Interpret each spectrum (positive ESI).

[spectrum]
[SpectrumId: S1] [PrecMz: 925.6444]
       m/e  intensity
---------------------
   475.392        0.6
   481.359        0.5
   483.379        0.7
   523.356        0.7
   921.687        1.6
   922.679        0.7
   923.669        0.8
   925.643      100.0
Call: Ion formula probably C46H94NaO16+. This ion alone may not settle the call. RT 455 s.

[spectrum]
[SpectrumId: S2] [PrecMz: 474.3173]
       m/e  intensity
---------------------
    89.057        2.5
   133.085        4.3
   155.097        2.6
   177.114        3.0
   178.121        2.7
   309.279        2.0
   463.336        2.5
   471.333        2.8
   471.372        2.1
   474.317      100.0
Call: Unknown. RT 455 s.

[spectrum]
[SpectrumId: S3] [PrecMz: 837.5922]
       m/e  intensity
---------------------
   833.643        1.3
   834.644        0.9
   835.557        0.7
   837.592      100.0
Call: Ion formula probably C42H86NaO14+. This ion alone may not settle the call. RT 456 s.

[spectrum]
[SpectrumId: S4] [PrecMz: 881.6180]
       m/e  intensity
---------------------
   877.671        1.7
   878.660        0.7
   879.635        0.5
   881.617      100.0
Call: Ion formula probably C44H90NaO15+. This ion alone may not settle the call. RT 456 s.

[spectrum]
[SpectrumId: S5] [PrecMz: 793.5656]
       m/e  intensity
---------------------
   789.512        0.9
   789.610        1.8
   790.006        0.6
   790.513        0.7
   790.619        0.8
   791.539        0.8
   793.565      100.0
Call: Ion formula probably C40H82NaO13+. This ion alone may not settle the call. RT 456 s.

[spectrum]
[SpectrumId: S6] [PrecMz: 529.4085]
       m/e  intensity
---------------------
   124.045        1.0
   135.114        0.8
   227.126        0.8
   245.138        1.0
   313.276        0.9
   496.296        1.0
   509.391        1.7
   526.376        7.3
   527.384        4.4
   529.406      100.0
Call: Ion formula probably C28H58NaO7+. This ion alone may not settle the call. RT 457 s.

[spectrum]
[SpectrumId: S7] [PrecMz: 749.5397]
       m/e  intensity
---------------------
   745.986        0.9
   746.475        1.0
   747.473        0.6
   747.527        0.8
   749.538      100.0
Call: Ion formula probably C38H78NaO12+. This ion alone may not settle the call. RT 457 s.

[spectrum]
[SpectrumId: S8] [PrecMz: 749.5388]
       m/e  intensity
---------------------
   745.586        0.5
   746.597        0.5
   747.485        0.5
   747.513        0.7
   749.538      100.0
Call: Ion formula probably C38H78NaO12+. This ion alone may not settle the call. RT 459 s.

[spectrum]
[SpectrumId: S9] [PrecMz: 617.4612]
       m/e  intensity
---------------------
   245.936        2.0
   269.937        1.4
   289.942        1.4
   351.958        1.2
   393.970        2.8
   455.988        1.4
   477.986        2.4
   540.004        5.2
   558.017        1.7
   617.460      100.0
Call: Ion formula probably C32H66NaO9+. This ion alone may not settle the call. RT 461 s.

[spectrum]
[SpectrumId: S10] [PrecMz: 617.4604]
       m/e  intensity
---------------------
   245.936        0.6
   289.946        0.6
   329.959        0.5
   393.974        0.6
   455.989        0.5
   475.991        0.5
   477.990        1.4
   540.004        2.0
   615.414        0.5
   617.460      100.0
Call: Ion formula probably C32H66NaO9+. This ion alone may not settle the call. RT 462 s.

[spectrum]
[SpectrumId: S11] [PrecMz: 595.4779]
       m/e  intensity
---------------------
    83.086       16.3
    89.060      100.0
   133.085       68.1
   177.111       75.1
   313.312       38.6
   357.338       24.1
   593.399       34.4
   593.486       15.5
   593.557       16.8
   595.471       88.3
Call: Low-mass fragments fit 89.060 C4H9O2+, 83.086 C6H11+. Commonly read as 89.060 (polyethylene glycol unit), though other structures fit. RT 462 s.

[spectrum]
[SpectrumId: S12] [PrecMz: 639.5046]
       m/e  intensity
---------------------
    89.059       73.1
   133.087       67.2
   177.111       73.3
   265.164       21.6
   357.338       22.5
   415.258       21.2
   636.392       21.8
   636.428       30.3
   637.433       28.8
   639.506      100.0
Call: Ion formula probably C34H71O10+. A better scan would help confirm this. RT 462 s.

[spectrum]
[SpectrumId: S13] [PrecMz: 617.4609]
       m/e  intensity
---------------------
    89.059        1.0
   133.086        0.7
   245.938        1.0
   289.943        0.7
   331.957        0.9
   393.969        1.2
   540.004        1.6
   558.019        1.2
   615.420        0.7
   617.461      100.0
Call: Ion formula probably C32H66NaO9+. This ion alone may not settle the call. RT 463 s.

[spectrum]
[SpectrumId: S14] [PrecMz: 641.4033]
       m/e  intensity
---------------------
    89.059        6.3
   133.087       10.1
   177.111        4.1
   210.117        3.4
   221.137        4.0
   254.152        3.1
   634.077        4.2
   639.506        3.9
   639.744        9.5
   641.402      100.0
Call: Ion formula probably C36H58NaO8+. A better scan would help confirm this. RT 464 s.

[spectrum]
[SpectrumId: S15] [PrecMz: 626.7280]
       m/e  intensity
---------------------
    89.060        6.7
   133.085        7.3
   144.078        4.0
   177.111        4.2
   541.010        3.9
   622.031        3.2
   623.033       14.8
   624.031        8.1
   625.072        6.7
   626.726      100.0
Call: Low-mass fragments fit 89.060 C4H9O2+. Commonly read as 89.060 (polyethylene glycol unit), though other structures fit. RT 466 s.

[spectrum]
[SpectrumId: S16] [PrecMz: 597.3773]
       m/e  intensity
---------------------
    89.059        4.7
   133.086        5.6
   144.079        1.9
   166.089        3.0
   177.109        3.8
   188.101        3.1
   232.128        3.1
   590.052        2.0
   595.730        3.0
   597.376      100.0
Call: Low-mass fragments fit 89.059 C4H9O2+. Commonly read as 89.059 (polyethylene glycol unit), though other structures fit. RT 467 s.

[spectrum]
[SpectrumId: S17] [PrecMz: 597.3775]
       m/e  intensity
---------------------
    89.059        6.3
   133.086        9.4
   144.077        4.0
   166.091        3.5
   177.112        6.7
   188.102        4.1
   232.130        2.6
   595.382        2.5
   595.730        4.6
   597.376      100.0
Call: Unassigned. RT 468 s.

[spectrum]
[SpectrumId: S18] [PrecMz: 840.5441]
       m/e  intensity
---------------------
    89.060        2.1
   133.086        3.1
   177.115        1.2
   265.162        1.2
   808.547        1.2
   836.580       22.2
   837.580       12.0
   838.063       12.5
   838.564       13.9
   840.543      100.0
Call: Low-mass fragments fit 89.060 C4H9O2+. RT 469 s.

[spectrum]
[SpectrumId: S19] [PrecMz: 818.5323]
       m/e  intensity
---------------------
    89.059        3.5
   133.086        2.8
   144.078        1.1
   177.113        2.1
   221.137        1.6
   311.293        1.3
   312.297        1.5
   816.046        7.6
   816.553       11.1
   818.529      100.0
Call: Ion formula probably C46H77NO9P+. A better scan would help confirm this. RT 469 s.

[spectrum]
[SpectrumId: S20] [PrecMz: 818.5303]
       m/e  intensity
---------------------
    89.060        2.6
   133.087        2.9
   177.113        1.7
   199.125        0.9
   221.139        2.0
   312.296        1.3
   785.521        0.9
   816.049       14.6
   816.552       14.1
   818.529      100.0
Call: Ion formula probably C46H77NO9P+. A better scan would help confirm this. RT 470 s.

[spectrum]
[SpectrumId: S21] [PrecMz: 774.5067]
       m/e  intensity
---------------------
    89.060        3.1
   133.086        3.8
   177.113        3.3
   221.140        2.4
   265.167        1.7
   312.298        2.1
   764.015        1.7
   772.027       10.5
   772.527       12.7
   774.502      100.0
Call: Low-mass fragments fit 89.060 C4H9O2+. Commonly read as 89.060 (polyethylene glycol unit), though other structures fit. RT 471 s.

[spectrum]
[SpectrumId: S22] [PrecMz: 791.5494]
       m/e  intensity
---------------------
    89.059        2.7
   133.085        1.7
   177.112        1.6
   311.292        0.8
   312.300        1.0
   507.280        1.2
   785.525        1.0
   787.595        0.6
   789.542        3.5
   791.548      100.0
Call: Composition C40H80NaO13+; not identified further. This ion alone may not settle the call. RT 471 s.

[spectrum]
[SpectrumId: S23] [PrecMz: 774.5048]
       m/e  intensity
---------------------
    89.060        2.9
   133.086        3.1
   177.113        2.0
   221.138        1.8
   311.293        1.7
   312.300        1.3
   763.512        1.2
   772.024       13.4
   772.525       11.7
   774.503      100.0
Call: Low-mass fragments fit 89.060 C4H9O2+. Commonly read as 89.060 (polyethylene glycol unit), though other structures fit. RT 472 s.

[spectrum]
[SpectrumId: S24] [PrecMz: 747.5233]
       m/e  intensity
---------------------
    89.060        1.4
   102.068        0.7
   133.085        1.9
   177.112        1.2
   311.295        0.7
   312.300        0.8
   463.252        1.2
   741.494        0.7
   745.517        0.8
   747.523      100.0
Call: Ion formula probably C38H76NaO12+. RT 473 s.
Structure candidates for C38H76O12 [M+Na]+, most likely first: CCCCCCCCCCCCCCCCCC(=O)OCCOCCOCCOCCOCCOCCOCCOCCOCCOCCO (51%); something else (49%)
Assigned peaks: 463.252 C20H40NaO10+; 311.295 C20H39O2+; 89.060 C4H9O2+

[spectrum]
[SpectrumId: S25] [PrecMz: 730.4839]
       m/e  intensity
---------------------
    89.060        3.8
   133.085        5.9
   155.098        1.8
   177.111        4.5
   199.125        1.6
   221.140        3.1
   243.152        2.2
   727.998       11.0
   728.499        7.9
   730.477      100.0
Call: Low-mass fragments fit 89.060 C4H9O2+. Commonly read as 89.060 (polyethylene glycol unit), though other structures fit. RT 473 s.

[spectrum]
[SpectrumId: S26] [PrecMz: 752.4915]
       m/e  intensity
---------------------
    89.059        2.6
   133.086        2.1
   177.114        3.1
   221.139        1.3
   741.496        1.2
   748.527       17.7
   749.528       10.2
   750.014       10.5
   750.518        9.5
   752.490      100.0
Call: Low-mass fragments fit 89.059 C4H9O2+. RT 474 s.

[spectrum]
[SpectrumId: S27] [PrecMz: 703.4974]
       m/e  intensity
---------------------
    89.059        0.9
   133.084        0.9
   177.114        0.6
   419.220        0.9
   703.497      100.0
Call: Ion formula probably C36H72NaO11+. A better scan would help confirm this. RT 474 s.

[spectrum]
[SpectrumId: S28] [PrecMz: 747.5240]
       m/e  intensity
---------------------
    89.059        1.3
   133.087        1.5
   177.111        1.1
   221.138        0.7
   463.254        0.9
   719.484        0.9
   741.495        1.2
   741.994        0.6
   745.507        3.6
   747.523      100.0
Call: Ion formula probably C38H76NaO12+. A better scan would help confirm this. RT 474 s.

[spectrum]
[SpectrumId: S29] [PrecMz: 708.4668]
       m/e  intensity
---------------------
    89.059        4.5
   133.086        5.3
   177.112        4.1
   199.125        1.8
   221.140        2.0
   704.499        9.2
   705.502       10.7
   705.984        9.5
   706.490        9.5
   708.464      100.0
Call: Low-mass fragments fit 89.059 C4H9O2+. Commonly read as 89.059 (polyethylene glycol unit), though other structures fit. RT 475 s.

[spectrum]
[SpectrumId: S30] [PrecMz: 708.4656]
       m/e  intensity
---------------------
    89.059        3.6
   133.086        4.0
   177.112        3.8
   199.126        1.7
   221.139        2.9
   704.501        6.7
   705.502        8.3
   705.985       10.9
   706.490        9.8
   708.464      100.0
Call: Low-mass fragments fit 89.059 C4H9O2+. Commonly read as 89.059 (polyethylene glycol unit), though other structures fit. RT 475 s.

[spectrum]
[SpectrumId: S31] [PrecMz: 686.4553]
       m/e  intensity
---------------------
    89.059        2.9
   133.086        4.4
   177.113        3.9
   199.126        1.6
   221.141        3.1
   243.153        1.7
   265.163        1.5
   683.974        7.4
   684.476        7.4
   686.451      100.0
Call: Low-mass fragments fit 89.059 C4H9O2+. Commonly read as 89.059 (polyethylene glycol unit), though other structures fit. RT 476 s.

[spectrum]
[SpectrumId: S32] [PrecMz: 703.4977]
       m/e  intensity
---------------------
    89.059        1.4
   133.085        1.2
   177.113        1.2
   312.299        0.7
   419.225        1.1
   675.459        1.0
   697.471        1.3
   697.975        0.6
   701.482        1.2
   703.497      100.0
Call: Ion formula probably C36H72NaO11+. A better scan would help confirm this. RT 476 s.

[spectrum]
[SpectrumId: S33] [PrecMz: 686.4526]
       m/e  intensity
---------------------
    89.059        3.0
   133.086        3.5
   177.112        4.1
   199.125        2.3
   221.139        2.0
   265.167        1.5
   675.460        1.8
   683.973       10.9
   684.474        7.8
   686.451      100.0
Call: Low-mass fragments fit 89.059 C4H9O2+. Commonly read as 89.059 (polyethylene glycol unit), though other structures fit. RT 476 s.

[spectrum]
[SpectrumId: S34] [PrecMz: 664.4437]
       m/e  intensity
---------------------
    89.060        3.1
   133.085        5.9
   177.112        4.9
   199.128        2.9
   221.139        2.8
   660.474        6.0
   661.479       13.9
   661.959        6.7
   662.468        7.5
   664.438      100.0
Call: Low-mass fragments fit 89.060 C4H9O2+. Commonly read as 89.060 (polyethylene glycol unit), though other structures fit. RT 477 s.
